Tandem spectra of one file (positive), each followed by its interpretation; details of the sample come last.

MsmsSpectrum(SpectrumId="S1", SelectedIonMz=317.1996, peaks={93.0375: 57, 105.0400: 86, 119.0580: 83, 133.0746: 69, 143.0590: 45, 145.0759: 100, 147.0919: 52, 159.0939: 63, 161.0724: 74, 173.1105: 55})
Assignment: By mass alone: 145.0759 C9H9N2+. RT = 6 s

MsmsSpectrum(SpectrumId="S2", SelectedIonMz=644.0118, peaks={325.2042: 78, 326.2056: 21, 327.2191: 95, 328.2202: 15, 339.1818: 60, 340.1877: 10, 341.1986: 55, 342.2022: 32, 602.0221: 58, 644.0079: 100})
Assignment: Reads as inorganic or metal-containing ion. A better scan would help confirm this. Estimated probability 0.78. RT = 8 s

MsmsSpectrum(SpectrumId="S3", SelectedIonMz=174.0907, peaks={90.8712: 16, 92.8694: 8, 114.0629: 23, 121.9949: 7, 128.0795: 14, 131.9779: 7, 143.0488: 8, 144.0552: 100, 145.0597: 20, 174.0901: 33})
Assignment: By mass alone: 144.0552 C8H6N3+. RT = 21 s

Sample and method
Organism or sample type: Sarcophyton trocheliophorum
Mass spectrometer: maXis
This injection: material: soft coral crude extract; method: C18 reverse phase, ESI positive, maXis; latitude and longitude as deposited: 7.31 N, 134.52 E; extract: dichloromethane-methanol (1:1); setting: KB Channel
Dataset: Sarcophyton coral samples from Palau
Accession: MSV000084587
